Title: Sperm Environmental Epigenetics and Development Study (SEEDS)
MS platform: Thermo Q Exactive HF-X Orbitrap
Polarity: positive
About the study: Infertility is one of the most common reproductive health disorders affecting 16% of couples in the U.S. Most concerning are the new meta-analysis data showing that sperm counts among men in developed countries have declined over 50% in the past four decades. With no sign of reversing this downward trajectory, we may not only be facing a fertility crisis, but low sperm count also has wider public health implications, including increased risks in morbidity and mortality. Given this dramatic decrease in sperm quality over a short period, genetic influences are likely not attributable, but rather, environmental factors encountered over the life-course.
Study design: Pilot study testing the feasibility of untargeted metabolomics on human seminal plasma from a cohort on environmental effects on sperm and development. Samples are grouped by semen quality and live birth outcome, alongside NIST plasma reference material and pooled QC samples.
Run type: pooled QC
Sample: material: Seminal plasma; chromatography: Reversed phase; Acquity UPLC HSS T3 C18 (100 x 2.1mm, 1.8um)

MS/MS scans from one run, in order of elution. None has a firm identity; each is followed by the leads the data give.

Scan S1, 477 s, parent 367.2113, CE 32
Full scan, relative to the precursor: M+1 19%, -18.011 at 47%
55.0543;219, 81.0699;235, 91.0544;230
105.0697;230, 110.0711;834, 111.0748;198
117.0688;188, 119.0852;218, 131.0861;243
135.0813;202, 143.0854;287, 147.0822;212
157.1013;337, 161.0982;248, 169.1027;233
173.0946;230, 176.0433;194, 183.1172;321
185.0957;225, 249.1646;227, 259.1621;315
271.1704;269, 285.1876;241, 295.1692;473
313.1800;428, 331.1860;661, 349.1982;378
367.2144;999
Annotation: Losses from the precursor: 3 H2O to 313.1800. Low-mass fragments fit 157.1013 C12H13+, 143.0854 C11H11+, 131.0861 C10H11+, 119.0852 C9H11+, 110.0711 C5H8N3+, 105.0697 C8H9+, 91.0544 C7H7+, 81.0699 C6H9+, 55.0543 C4H7+.

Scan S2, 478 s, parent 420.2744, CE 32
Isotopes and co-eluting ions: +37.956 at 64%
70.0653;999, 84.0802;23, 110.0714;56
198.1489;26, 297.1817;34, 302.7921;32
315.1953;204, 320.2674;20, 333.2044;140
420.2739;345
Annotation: Tentative composition C24H38NO5+.
Peaks:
420.2739 C24H38NO5+ precursor
315.1953 C20H27O3+
70.0653 C4H8N+

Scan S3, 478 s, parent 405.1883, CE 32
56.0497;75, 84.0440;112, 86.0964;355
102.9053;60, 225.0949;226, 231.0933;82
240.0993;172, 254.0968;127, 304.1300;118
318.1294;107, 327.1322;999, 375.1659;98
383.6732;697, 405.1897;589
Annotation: Low-mass fragments fit 86.0964 C5H12N+, 84.0440 C4H6NO+, 56.0497 C3H6N+. The spectrum may be mixed.

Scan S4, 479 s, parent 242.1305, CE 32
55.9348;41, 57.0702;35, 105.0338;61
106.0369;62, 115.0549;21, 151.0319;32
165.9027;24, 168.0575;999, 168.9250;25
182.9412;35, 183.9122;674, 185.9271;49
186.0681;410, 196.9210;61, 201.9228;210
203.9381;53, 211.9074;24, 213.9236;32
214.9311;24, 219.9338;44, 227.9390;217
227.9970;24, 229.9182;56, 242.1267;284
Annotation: [M+H]+ of C13H20ClNO, probably threo-Dihydrobupropion, CC(NC(C)(C)C)C(O)c1cccc(Cl)c1. Likely class: Benzene and substituted derivatives. The spectrum may be mixed.
Ranked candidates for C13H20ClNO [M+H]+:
threo-Dihydrobupropion, CC(NC(C)(C)C)C(O)c1cccc(Cl)c1: 0.81
CC(NC(C)(C)C)C(O)c1ccccc1Cl (in silico): 0.03
something else: 0.16
Peaks:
186.0681 C9H13ClNO+ (*NC(C)C(O)c1cccc(Cl)c1)
168.0575 C9H11ClN+ loss of C4H10O
105.0338 C7H5O+

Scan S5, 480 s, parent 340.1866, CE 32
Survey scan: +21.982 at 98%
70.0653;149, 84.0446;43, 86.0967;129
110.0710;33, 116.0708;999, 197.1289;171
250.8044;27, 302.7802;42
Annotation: [M+H]+ of C16H25N3O5; a weak lead is CCC(C)C(NC(=O)C1CCC(=O)N1)C(=O)N1CCCC1C(=O)O or something close to it.
Ranked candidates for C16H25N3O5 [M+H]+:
CCC(C)C(NC(=O)C1CCC(=O)N1)C(=O)N1CCCC1C(=O)O: 0.60
CC(C)CC(NC(=O)C1CCC(=O)N1)C(=O)N1CCCC1C(=O)O: 0.11
something else: 0.29
Peaks:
197.1289 C10H17N2O2+
116.0708 C5H10NO2+
86.0967 C5H12N+
84.0446 C4H6NO+
70.0653 C4H8N+

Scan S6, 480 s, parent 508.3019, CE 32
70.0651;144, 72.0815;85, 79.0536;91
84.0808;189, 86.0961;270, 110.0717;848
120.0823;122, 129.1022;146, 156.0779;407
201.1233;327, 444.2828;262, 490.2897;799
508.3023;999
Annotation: Tentative composition C26H42N3O7+.
Peaks:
508.3023 C26H42N3O7+ precursor
444.2828 C22H40N2O7+•
201.1233 C9H17N2O3+
129.1022 C6H13N2O+
110.0717 C5H8N3+
86.0961 C5H12N+
84.0808 C5H10N+
79.0536 C6H7+
72.0815 C4H10N+
70.0651 C4H8N+

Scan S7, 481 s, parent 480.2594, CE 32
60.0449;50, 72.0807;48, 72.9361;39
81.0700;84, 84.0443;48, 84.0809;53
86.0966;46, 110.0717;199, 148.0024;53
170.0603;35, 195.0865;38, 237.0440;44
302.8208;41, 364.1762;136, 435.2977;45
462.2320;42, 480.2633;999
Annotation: Low-mass fragments fit 110.0717 C5H8N3+, 86.0966 C5H12N+, 84.0809 C5H10N+, 84.0443 C4H6NO+, 81.0700 C6H9+, 72.0807 C4H10N+, 60.0449 C2H6NO+. The spectrum may be mixed.

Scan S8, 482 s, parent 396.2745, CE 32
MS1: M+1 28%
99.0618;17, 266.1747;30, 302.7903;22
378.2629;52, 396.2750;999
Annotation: Tentative composition C22H38NO5+.
Peaks:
396.2750 C22H38NO5+ precursor
378.2629 C22H36NO4+ loss of H2O
266.1747 C15H24NO3+

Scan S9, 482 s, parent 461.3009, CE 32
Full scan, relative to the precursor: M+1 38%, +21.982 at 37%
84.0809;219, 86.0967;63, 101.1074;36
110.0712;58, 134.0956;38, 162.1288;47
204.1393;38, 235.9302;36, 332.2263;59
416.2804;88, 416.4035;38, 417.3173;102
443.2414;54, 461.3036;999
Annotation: Tentative composition C26H41N2O5+. This scan alone may not settle the call.
Peaks:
461.3036 C26H41N2O5+ precursor
416.2804 C25H38NO4+ loss of CH3NO
204.1393 C13H18NO+
162.1288 C11H16N+
134.0956 C9H12N+
101.1074 C5H13N2+
86.0967 C5H12N+
84.0809 C5H10N+

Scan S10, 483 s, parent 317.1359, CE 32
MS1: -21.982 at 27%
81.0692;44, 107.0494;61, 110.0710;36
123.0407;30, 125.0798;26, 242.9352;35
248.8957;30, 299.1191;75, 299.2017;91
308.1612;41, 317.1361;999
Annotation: The ion is C16H22NaO5+. This scan alone may not settle the call.

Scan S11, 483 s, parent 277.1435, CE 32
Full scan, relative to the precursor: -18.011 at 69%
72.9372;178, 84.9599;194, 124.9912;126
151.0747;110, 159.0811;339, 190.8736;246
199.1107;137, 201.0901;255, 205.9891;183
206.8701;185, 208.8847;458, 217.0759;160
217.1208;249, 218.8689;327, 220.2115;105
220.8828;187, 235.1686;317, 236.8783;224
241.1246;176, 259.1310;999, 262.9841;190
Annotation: The ion is C16H21O4+. Another ion of the same compound would help confirm this. Much of the strong signal is not assigned to this ion.

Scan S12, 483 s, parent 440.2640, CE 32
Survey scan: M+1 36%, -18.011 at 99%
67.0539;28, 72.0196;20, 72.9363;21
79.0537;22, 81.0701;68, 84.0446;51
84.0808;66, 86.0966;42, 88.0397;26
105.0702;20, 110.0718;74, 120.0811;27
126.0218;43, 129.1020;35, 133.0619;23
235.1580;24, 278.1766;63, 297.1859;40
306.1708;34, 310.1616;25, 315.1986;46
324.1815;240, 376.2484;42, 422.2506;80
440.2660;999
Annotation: Losses from the precursor: CH2O2 + H2O to 376.2484. Low-mass fragments fit 129.1020 C6H13N2O+, 120.0811 C8H10N+, 110.0718 C5H8N3+, 105.0702 C8H9+, 88.0397 C3H6NO2+, 86.0966 C5H12N+, 84.0808 C5H10N+, 84.0446 C4H6NO+, 81.0701 C6H9+, 67.0539 C5H7+.

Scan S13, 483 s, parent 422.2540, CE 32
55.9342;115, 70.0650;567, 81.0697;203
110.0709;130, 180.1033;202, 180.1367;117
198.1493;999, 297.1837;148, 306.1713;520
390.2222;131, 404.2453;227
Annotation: Tentative composition C23H36NO6+. The spectrum may be mixed.
Peaks:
306.1713 C17H24NO4+
198.1493 C11H20NO2+
81.0697 C6H9+
70.0650 C4H8N+

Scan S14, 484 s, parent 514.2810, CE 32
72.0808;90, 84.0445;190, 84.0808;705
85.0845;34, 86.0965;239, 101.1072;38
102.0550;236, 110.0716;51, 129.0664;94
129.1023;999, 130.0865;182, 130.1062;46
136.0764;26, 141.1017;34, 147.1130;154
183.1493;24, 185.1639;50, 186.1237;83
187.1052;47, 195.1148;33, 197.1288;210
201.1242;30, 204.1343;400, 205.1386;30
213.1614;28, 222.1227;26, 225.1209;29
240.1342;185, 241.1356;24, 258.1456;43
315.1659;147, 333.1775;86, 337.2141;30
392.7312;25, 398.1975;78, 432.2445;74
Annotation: Low-mass fragments fit 147.1130 C6H15N2O2+, 130.0865 C6H12NO2+, 129.1023 C6H13N2O+, 129.0664 C5H9N2O2+, 110.0716 C5H8N3+, 102.0550 C4H8NO2+, 86.0965 C5H12N+, 84.0808 C5H10N+, 84.0445 C4H6NO+, 72.0808 C4H10N+. Tentative formulas, best first: C30H36N5O3+ (89% of fragment height). The spectrum may be mixed.

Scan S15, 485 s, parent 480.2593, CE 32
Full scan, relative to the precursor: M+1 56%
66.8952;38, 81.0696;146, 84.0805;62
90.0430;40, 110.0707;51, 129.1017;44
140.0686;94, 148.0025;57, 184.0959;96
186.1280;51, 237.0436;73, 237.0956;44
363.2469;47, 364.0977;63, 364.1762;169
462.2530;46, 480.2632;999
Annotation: Low-mass fragments fit 84.0805 C5H10N+, 81.0696 C6H9+.

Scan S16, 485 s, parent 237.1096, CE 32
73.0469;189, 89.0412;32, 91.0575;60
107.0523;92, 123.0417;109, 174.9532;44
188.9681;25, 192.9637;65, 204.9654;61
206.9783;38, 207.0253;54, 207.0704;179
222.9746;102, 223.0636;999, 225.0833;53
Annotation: Likely siloxane background ion. The spectrum may be mixed.
